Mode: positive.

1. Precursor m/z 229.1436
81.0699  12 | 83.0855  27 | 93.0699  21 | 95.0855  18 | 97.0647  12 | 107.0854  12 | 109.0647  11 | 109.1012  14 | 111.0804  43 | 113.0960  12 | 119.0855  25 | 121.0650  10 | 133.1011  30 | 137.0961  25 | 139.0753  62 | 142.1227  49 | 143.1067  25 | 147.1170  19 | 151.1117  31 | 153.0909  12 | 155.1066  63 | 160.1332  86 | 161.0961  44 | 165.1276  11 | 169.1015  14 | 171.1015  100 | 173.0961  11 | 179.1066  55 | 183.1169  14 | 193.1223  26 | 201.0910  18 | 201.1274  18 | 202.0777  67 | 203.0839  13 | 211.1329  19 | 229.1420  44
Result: Likely formula C12H20O4 ([M+H]+, ion C12H21O4+). Estimated probability 0.85. tR 6.0 min.
Annotated peaks: 81.0699 C6H9+ (loss of C6H12O4); 83.0855 C6H11+ (loss of C6H10O4); 93.0699 C7H9+ (loss of C5H12O4); 95.0855 C7H11+ (loss of C5H10O4); 97.0647 C6H9O+ (loss of C6H12O3); 107.0854 C8H11+ (loss of C4H10O4); 109.0647 C7H9O+ (loss of C5H12O3); 109.1012 C8H13+ (loss of C4H8O4); 111.0804 C7H11O+ (loss of C5H10O3); 113.0960 C7H13O+ (loss of C5H8O3); 119.0855 C9H11+ (loss of C3H10O4); 121.0650 C8H9O+ (loss of C4H12O3); 133.1011 C10H13+ (loss of C2H8O4); 137.0961 C9H13O+ (loss of C3H8O3); 139.0753 C8H11O2+ (loss of C4H10O2); 143.1067 C8H15O2+ (loss of C4H6O2); 147.1170 C11H15+ (loss of CH6O4); 151.1117 C10H15O+ (loss of C2H6O3); 153.0909 C9H13O2+ (loss of C3H8O2); 155.1066 C9H15O2+ (loss of C3H6O2); 161.0961 C11H13O+ (loss of CH8O3); 165.1276 C11H17O+ (loss of CH2O2 + H2O); 171.1015 C9H15O3+ (loss of C3H6O); 179.1066 C11H15O2+ (loss of CH6O2); 193.1223 C12H17O2+ (loss of 2 H2O); 211.1329 C12H19O3+ (loss of H2O); 229.1420 precursor

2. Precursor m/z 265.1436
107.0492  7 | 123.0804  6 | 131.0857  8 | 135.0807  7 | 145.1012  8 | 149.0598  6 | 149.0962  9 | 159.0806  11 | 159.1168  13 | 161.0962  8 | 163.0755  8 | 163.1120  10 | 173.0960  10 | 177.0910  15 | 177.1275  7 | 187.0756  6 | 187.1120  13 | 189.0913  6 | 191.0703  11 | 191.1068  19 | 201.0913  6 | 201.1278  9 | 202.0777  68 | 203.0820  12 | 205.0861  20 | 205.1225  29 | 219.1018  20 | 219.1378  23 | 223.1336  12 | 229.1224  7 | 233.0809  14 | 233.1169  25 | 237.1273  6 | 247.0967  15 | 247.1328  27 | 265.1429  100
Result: The ion is C15H21O4+. Estimated probability 1.00. tR 6.0 min.
Annotated peaks: 107.0492 C7H7O+ (loss of C8H14O3); 131.0857 C10H11+ (loss of C5H10O4); 135.0807 C9H11O+ (loss of C6H10O3); 145.1012 C11H13+ (loss of C4H8O4); 149.0598 C9H9O2+ (loss of C6H12O2); 149.0962 C10H13O+ (loss of C5H8O3); 159.0806 C11H11O+ (loss of C4H10O3); 159.1168 C12H15+ (loss of C3H6O4); 161.0962 C11H13O+ (loss of C4H8O3); 163.0755 C10H11O2+ (loss of C5H10O2); 163.1120 C11H15O+ (loss of C4H6O3); 173.0960 C12H13O+ (loss of C3H8O3); 177.0910 C11H13O2+ (loss of C4H8O2); 177.1275 C12H17O+ (loss of C3H4O3); 187.0756 C12H11O2+ (loss of C3H10O2); 187.1120 C13H15O+ (loss of C2H6O3); 189.0913 C12H13O2+ (loss of C3H8O2); 191.0703 C11H11O3+ (loss of C4H10O); 191.1068 C12H15O2+ (loss of C3H6O2); 201.0913 C13H13O2+ (loss of C2H8O2); 201.1278 C14H17O+ (loss of CH2O2 + H2O); 205.0861 C12H13O3+ (loss of C3H8O); 205.1225 C13H17O2+ (loss of C2H4O2); 219.1018 C13H15O3+ (loss of C2H6O); 219.1378 C14H19O2+ (loss of CH2O2); 223.1336 C13H19O3+ (loss of C2H2O); 229.1224 C15H17O2+ (loss of 2 H2O); 233.1169 C14H17O3+ (loss of CH4O); 247.1328 C15H19O3+ (loss of H2O); 265.1429 precursor

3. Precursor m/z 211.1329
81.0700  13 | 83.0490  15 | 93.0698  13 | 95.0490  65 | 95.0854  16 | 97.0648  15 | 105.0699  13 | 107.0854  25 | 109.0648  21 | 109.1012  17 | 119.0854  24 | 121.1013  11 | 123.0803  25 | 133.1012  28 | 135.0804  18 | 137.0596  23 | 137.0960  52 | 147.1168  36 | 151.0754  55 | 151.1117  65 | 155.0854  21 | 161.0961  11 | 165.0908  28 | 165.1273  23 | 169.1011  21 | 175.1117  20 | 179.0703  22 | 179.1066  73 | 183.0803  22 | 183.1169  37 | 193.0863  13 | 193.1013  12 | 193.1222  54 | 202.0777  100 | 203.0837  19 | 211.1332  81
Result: The ion is C12H19O3+. Estimated probability 1.00. tR 6.1 min.
Annotated peaks: 81.0700 C6H9+ (loss of C6H10O3); 83.0490 C5H7O+ (loss of C7H12O2); 93.0698 C7H9+ (loss of C5H10O3); 95.0490 C6H7O+ (loss of C6H12O2); 95.0854 C7H11+ (loss of C5H8O3); 97.0648 C6H9O+ (loss of C6H10O2); 105.0699 C8H9+ (loss of C4H10O3); 107.0854 C8H11+ (loss of C4H8O3); 109.0648 C7H9O+ (loss of C5H10O2); 109.1012 C8H13+ (loss of C4H6O3); 119.0854 C9H11+ (loss of C3H8O3); 121.1013 C9H13+ (loss of C3H6O3); 133.1012 C10H13+ (loss of C2H6O3); 135.0804 C9H11O+ (loss of C3H8O2); 137.0596 C8H9O2+ (loss of C4H10O); 137.0960 C9H13O+ (loss of C3H6O2); 147.1168 C11H15+ (loss of CH2O2 + H2O); 151.0754 C9H11O2+ (loss of C3H8O); 151.1117 C10H15O+ (loss of C2H4O2); 161.0961 C11H13O+ (loss of CH6O2); 165.0908 C10H13O2+ (loss of C2H6O); 165.1273 C11H17O+ (loss of CH2O2); 175.1117 C12H15O+ (loss of 2 H2O); 179.1066 C11H15O2+ (loss of CH4O); 193.1222 C12H17O2+ (loss of H2O); 211.1332 precursor

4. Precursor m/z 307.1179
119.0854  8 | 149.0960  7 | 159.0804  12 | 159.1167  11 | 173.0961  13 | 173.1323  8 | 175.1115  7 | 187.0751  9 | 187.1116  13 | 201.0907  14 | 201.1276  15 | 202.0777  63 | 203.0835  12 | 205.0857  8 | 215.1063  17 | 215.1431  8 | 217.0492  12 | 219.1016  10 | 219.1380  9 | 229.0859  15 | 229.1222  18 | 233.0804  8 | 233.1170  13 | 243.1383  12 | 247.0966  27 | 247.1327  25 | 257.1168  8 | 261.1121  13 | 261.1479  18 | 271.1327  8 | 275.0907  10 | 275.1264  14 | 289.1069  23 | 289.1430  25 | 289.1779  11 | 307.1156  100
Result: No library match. Tentative formulas, best first: C16H19O6+, score 0.93. If right, neutral C16H18O6, [M+H]+. If C16H19O6+: peaks explained: 289.1069 C16H17O5+, 275.0907 C15H15O5+, 261.1121 C15H17O4+, 247.0966 C14H15O4+, 233.1170 C14H17O3+, 233.0804 C13H13O4+, 229.1222 C15H17O2+, 229.0859 C14H13O3+, 219.1380 C14H19O2+, 219.1016 C13H15O3+, 217.0492 C12H9O4+, 215.1063 C14H15O2+, 205.0857 C12H13O3+, 201.1276 C14H17O+, 201.0907 C13H13O2+, 187.1116 C13H15O+, 187.0751 C12H11O2+, 175.1115 C12H15O+, 173.1323 C13H17+, 173.0961 C12H13O+, 159.1167 C12H15+, 159.0804 C11H11O+, 149.0960 C10H13O+, 119.0854 C9H11+. Precursor loses H2O to 289.1069, CH2O2 to 261.1121, C2H4O2 to 247.0966, C2H2O3 to 233.1170. tR 6.1 min.

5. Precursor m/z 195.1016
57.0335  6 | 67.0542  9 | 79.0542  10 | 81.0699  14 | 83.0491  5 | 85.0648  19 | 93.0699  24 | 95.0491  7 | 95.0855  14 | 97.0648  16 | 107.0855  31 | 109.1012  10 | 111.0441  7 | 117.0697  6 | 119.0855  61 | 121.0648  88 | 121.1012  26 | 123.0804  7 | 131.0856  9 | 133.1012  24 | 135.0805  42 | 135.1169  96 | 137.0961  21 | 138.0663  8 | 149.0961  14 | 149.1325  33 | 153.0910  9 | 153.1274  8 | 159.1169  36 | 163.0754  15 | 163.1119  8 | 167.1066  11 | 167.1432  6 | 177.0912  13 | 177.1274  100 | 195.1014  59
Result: The ion is C11H15O3+. Estimated probability 1.00. tR 6.1 min.
Annotated peaks: 57.0335 C3H5O+ (loss of C8H10O2); 67.0542 C5H7+ (loss of C6H8O3); 79.0542 C6H7+ (loss of C5H8O3); 81.0699 C6H9+ (loss of C5H6O3); 83.0491 C5H7O+ (loss of C6H8O2); 85.0648 C5H9O+ (loss of C6H6O2); 93.0699 C7H9+ (loss of C4H6O3); 95.0491 C6H7O+ (loss of C5H8O2); 95.0855 C7H11+ (loss of C4H4O3); 97.0648 C6H9O+ (loss of C5H6O2); 107.0855 C8H11+ (loss of C3H4O3); 109.1012 C8H13+ (loss of C3H2O3); 111.0441 C6H7O2+ (loss of C5H8O); 117.0697 C9H9+ (loss of C2H6O3); 119.0855 C9H11+ (loss of C2H4O3); 121.0648 C8H9O+ (loss of C3H6O2); 121.1012 C9H13+ (loss of C2H2O3); 131.0856 C10H11+ (loss of CH2O2 + H2O); 133.1012 C10H13+ (loss of CH2O3); 135.0805 C9H11O+ (loss of C2H4O2); 137.0961 C9H13O+ (loss of C2H2O2); 149.0961 C10H13O+ (loss of CH2O2); 153.0910 C9H13O2+ (loss of C2H2O); 163.0754 C10H11O2+ (loss of CH4O); 167.1066 C10H15O2+ (loss of CO); 177.0912 C11H13O2+ (loss of H2O); 195.1014 precursor

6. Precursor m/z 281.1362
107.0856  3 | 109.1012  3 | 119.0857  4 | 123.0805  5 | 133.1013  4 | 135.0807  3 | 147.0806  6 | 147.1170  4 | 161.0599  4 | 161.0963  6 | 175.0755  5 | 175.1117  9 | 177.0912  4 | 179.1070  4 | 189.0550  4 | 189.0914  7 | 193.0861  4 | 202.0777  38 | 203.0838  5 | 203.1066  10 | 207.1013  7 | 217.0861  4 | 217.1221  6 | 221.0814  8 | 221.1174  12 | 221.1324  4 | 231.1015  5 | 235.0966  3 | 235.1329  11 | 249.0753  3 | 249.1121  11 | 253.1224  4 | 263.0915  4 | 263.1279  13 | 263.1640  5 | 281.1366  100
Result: The ion is C13H22NaO5+. This ion alone may not settle the call. tR 6.1 min.

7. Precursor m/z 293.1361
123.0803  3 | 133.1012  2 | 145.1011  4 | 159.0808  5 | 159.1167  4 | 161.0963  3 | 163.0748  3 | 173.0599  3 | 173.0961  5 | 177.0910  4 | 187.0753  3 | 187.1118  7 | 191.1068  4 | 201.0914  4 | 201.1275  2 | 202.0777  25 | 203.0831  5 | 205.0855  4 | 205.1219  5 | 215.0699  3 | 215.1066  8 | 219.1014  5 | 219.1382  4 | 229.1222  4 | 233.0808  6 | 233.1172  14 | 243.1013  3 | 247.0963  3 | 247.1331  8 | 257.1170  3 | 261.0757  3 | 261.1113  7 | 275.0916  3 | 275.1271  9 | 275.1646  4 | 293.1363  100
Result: The ion is C14H22NaO5+. This ion alone may not settle the call. Estimated probability 0.98. tR 6.2 min.
Annotated peaks: 133.1012 C10H13+ (loss of C4H9NaO5); 145.1011 C11H13+ (loss of C3H9NaO5); 159.0808 C11H11O+ (loss of C3H11NaO4); 159.1167 C12H15+ (loss of C2H7NaO5); 161.0963 C11H13O+ (loss of C3H9NaO4); 163.0748 C10H11O2+ (loss of C4H11NaO3); 173.0599 C11H9O2+ (loss of C3H13NaO3); 173.0961 C12H13O+ (loss of C2H9NaO4); 177.0910 C11H13O2+ (loss of C3H9NaO3); 187.0753 C12H11O2+ (loss of C2H11NaO3); 187.1118 C13H15O+ (loss of CH7NaO4); 191.1068 C12H15O2+ (loss of C2H7NaO3); 201.0914 C13H13O2+ (loss of CH9NaO3); 201.1275 C14H17O+ (loss of H5NaO4); 205.0855 C12H13O3+ (loss of C2H9NaO2); 205.1219 C13H17O2+ (loss of CH5NaO3); 215.1066 C14H15O2+ (loss of H7NaO3); 219.1014 C13H15O3+ (loss of CH7NaO2); 219.1382 C14H19O2+ (loss of H3NaO3); 233.1172 C14H17O3+ (loss of H5NaO2); 293.1363 precursor

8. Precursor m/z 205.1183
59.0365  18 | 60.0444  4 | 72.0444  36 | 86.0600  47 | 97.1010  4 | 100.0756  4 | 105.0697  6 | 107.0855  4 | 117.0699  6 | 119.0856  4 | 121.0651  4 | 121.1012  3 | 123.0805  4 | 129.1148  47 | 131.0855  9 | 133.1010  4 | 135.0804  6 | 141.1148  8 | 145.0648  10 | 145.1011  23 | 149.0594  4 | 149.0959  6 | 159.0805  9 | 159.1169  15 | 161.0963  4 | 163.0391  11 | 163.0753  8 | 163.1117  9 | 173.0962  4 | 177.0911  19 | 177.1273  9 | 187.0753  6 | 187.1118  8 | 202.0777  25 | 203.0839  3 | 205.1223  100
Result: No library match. Tentative formulas, best first: C8H17N2O4+, score 0.08. Low-mass fragments fit 121.1012 C9H13+, 107.0855 C8H11+, 100.0756 C5H10NO+, 97.1010 C7H13+, 86.0600 C4H8NO+, 72.0444 C3H6NO+, 60.0444 C2H6NO+. tR 6.2 min.

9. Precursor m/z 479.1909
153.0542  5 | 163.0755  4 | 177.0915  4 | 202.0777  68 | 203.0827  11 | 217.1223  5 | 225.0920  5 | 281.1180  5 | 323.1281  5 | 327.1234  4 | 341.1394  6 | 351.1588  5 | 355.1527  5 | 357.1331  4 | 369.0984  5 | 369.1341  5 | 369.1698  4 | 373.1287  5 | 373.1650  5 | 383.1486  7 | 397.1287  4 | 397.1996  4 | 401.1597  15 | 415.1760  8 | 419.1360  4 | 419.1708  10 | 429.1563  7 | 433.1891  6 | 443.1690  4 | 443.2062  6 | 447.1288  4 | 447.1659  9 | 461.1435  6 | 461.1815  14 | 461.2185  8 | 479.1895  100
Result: Best ion formula, uncertain: C24H31O10+. Estimated probability 0.53. tR 6.2 min.
Annotated peaks: 153.0542 C8H9O3+; 163.0755 C10H11O2+; 177.0915 C11H13O2+; 217.1223 C14H17O2+; 281.1180 C18H17O3+ (loss of C6H14O7); 327.1234 C19H19O5+ (loss of C5H12O5); 351.1588 C22H23O4+ (loss of C2H8O6); 357.1331 C20H21O6+ (loss of C4H10O4); 369.1341 C21H21O6+ (loss of C3H10O4); 369.1698 C22H25O5+ (loss of C2H6O5); 373.1287 C20H21O7+ (loss of C4H10O3); 373.1650 C21H25O6+ (loss of C3H6O4); 383.1486 C22H23O6+ (loss of C2H8O4); 397.1287 C22H21O7+ (loss of C2H10O3); 401.1597 C22H25O7+ (loss of C2H6O3); 415.1760 C23H27O7+ (loss of CH2O2 + H2O); 419.1708 C22H27O8+ (loss of C2H4O2); 443.1690 C24H27O8+ (loss of 2 H2O); 447.1659 C23H27O9+ (loss of CH4O); 461.1815 C24H29O9+ (loss of H2O); 479.1895 precursor

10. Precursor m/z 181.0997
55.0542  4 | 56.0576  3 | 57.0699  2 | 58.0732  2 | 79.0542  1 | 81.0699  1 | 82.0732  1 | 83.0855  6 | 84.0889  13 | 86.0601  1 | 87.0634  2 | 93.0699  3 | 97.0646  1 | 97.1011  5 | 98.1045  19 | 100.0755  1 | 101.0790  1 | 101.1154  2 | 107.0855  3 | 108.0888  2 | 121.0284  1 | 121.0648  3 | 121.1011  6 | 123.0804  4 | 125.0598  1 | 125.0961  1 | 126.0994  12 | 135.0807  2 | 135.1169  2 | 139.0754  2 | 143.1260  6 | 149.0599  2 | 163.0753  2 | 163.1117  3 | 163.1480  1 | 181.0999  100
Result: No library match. No formula scored well. Low-mass fragments fit 107.0855 C8H11+, 93.0699 C7H9+, 81.0699 C6H9+, 79.0542 C6H7+, 57.0699 C4H9+, 55.0542 C4H7+. tR 6.3 min.

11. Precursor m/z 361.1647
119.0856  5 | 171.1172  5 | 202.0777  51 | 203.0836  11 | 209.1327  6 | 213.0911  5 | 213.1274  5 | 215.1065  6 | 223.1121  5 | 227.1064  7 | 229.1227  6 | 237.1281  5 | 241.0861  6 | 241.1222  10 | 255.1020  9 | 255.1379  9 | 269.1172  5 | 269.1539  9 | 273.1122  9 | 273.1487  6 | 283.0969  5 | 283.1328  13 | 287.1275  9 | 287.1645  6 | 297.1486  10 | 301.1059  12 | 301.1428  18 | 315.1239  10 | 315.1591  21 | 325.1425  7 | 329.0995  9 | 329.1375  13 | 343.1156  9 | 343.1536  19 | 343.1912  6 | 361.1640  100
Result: The ion is C20H25O6+. Possibly formed in the source. Estimated probability 1.00. tR 6.3 min.
Annotated peaks: 119.0856 C9H11+; 171.1172 C13H15+ (loss of C7H10O6); 209.1327 C16H17+ (loss of C4H8O6); 213.0911 C14H13O2+ (loss of C6H12O4); 213.1274 C15H17O+ (loss of C5H8O5); 215.1065 C14H15O2+ (loss of C6H10O4); 223.1121 C16H15O+ (loss of C4H10O5); 227.1064 C15H15O2+ (loss of C5H10O4); 229.1227 C15H17O2+ (loss of C5H8O4); 237.1281 C17H17O+ (loss of C3H8O5); 241.0861 C15H13O3+ (loss of C5H12O3); 241.1222 C16H17O2+ (loss of C4H8O4); 255.1020 C16H15O3+ (loss of C4H10O3); 255.1379 C17H19O2+ (loss of C3H6O4); 269.1172 C17H17O3+ (loss of C3H8O3); 269.1539 C18H21O2+ (loss of C2H4O4); 273.1122 C16H17O4+ (loss of C4H8O2); 273.1487 C17H21O3+ (loss of C3H4O3); 283.0969 C17H15O4+ (loss of C3H10O2); 283.1328 C18H19O3+ (loss of C2H6O3); 287.1275 C17H19O4+ (loss of C3H6O2); 287.1645 C18H23O3+ (loss of C2H2O3); 297.1486 C19H21O3+ (loss of CH2O2 + H2O); 301.1428 C18H21O4+ (loss of C2H4O2); 315.1591 C19H23O4+ (loss of CH2O2); 325.1425 C20H21O4+ (loss of 2 H2O); 329.1375 C19H21O5+ (loss of CH4O); 343.1536 C20H23O5+ (loss of H2O); 361.1640 precursor

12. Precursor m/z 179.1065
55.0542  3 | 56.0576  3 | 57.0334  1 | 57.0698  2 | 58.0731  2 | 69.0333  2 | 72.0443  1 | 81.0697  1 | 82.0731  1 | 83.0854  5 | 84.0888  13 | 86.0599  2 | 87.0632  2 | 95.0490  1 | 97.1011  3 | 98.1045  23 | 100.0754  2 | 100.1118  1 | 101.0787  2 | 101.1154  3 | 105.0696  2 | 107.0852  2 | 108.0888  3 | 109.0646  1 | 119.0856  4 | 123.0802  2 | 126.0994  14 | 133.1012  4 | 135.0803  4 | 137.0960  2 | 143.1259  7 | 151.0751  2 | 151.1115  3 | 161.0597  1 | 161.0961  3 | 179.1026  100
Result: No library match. No formula scored well. Precursor loses H2O to 161.0961, CO to 151.1115, CH2O2 to 133.1012, C2H4O2 to 119.0856. Low-mass fragments fit 151.1115 C10H15O+, 137.0960 C9H13O+, 135.0803 C9H11O+, 133.1012 C10H13+, 119.0856 C9H11+, 107.0852 C8H11+, 105.0696 C8H9+, 97.1011 C7H13+, 95.0490 C6H7O+, 83.0854 C6H11+, 81.0697 C6H9+, 69.0333 C4H5O+, 57.0698 C4H9+, 55.0542 C4H7+. tR 6.3 min.

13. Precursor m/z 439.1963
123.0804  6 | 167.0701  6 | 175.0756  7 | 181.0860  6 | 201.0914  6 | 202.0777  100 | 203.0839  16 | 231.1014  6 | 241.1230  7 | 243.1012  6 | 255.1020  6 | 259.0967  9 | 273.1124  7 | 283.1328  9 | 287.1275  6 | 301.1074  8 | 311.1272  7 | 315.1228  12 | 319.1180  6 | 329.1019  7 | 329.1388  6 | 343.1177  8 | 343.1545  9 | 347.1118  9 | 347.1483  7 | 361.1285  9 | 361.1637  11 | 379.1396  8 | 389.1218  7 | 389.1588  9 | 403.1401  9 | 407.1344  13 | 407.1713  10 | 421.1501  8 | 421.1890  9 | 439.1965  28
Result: Probably not a sample metabolite as such: calcium adduct ion, CaC16H35N2O9+. Estimated probability 0.50. tR 6.3 min.

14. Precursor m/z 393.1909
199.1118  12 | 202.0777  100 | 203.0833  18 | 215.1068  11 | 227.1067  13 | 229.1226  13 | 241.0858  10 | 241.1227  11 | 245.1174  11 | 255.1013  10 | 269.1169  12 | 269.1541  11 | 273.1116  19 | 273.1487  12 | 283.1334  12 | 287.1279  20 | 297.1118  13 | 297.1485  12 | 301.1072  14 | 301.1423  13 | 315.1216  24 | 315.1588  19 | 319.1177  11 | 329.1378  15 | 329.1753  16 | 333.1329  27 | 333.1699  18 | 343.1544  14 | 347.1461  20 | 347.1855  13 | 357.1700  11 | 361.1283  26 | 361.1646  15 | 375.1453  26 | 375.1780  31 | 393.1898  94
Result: Likely formula C21H28O7 ([M+H]+, ion C21H29O7+). Estimated probability 0.75. tR 6.3 min.
Annotated peaks: 199.1118 C14H15O+ (loss of C7H14O6); 215.1068 C14H15O2+ (loss of C7H14O5); 227.1067 C15H15O2+ (loss of C6H14O5); 229.1226 C15H17O2+ (loss of C6H12O5); 241.1227 C16H17O2+ (loss of C5H12O5); 245.1174 C15H17O3+ (loss of C6H12O4); 269.1541 C18H21O2+ (loss of C3H8O5); 273.1116 C16H17O4+ (loss of C5H12O3); 273.1487 C17H21O3+ (loss of C4H8O4); 283.1334 C18H19O3+ (loss of C3H10O4); 287.1279 C17H19O4+ (loss of C4H10O3); 297.1118 C18H17O4+ (loss of C3H12O3); 297.1485 C19H21O3+ (loss of C2H8O4); 315.1588 C19H23O4+ (loss of C2H6O3); 319.1177 C17H19O6+ (loss of C4H10O); 329.1378 C19H21O5+ (loss of C2H8O2); 329.1753 C20H25O4+ (loss of CH2O2 + H2O); 333.1329 C18H21O6+ (loss of C3H8O); 333.1699 C19H25O5+ (loss of C2H4O2); 343.1544 C20H23O5+ (loss of CH6O2); 347.1855 C20H27O5+ (loss of CH2O2); 357.1700 C21H25O5+ (loss of 2 H2O); 361.1646 C20H25O6+ (loss of CH4O); 393.1898 precursor

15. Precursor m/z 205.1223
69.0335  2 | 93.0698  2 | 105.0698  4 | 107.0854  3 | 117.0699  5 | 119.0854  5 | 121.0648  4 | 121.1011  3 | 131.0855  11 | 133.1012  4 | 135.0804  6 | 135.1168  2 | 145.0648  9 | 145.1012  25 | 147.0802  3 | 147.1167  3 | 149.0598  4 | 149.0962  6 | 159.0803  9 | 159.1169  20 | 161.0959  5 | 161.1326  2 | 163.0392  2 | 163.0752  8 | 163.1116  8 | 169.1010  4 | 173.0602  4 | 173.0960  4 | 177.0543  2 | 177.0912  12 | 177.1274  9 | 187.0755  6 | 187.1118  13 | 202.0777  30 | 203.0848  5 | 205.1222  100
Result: The ion is C13H17O2+. Estimated probability 1.00. tR 6.3 min.
Annotated peaks: 69.0335 C4H5O+ (loss of C9H12O); 93.0698 C7H9+ (loss of C6H8O2); 105.0698 C8H9+ (loss of C5H8O2); 107.0854 C8H11+ (loss of C5H6O2); 117.0699 C9H9+ (loss of C4H8O2); 119.0854 C9H11+ (loss of C4H6O2); 121.0648 C8H9O+ (loss of C5H8O); 121.1011 C9H13+ (loss of C4H4O2); 131.0855 C10H11+ (loss of C3H6O2); 133.1012 C10H13+ (loss of C3H4O2); 135.0804 C9H11O+ (loss of C4H6O); 135.1168 C10H15+ (loss of C3H2O2); 145.0648 C10H9O+ (loss of C3H8O); 145.1012 C11H13+ (loss of C2H4O2); 147.0802 C10H11O+ (loss of C3H6O); 147.1167 C11H15+ (loss of C2H2O2); 149.0598 C9H9O2+ (loss of C4H8); 149.0962 C10H13O+ (loss of C3H4O); 159.0803 C11H11O+ (loss of C2H6O); 159.1169 C12H15+ (loss of CH2O2); 161.0959 C11H13O+ (loss of C2H4O); 161.1326 C12H17+ (loss of CO2); 163.0752 C10H11O2+ (loss of C3H6); 163.1116 C11H15O+ (loss of C2H2O); 169.1010 C13H13+ (loss of 2 H2O); 173.0960 C12H13O+ (loss of CH4O); 177.0912 C11H13O2+ (loss of C2H4); 177.1274 C12H17O+ (loss of CO); 187.1118 C13H15O+ (loss of H2O); 205.1222 precursor

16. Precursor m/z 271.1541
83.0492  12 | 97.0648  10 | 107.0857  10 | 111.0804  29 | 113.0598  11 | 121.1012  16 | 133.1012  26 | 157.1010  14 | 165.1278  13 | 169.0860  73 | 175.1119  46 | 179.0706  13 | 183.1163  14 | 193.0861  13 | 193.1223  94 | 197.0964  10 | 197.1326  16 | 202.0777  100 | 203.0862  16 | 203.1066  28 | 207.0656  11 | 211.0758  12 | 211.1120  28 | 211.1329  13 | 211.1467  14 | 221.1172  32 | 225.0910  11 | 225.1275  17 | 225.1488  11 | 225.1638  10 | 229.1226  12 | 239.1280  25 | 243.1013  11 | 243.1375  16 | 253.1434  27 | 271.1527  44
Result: Likely formula C14H22O5 ([M+H]+, ion C14H23O5+). Estimated probability 0.84. tR 6.3 min.
Annotated peaks: 83.0492 C5H7O+ (loss of C9H16O4); 97.0648 C6H9O+ (loss of C8H14O4); 107.0857 C8H11+ (loss of C6H12O5); 111.0804 C7H11O+ (loss of C7H12O4); 113.0598 C6H9O2+ (loss of C8H14O3); 121.1012 C9H13+ (loss of C5H10O5); 133.1012 C10H13+ (loss of C4H10O5); 157.1010 C12H13+ (loss of C2H10O5); 165.1278 C11H17O+ (loss of C3H6O4); 169.0860 C9H13O3+ (loss of C5H10O2); 175.1119 C12H15O+ (loss of C2H8O4); 193.0861 C11H13O3+ (loss of C3H10O2); 193.1223 C12H17O2+ (loss of C2H6O3); 203.1066 C13H15O2+ (loss of CH8O3); 211.1329 C12H19O3+ (loss of C2H4O2); 221.1172 C13H17O3+ (loss of CH6O2); 225.1488 C13H21O3+ (loss of CH2O2); 239.1280 C13H19O4+ (loss of CH4O); 253.1434 C14H21O4+ (loss of H2O); 271.1527 precursor

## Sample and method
Listed for the study as a whole: Synechococcus, environmental samples
Acquired on: Orbitrap Exploris 480
Method: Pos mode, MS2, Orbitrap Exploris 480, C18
Material: marine DOM extract only
Project: DOM Interlab Ring Trial LCMS - Lab 26
Accession: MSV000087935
